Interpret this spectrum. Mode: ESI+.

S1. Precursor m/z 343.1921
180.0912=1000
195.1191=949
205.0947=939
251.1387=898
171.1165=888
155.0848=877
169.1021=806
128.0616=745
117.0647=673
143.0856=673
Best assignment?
Tentative composition C21H27O4+. This ion alone may not settle the call. Much of the strong signal is not assigned to this ion. Elutes at 232 s.

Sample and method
Instrument: maXis
Run type: standard
Extract: methanol
Dose: 10 µM
Title: NIH Pharmacologically Active Library
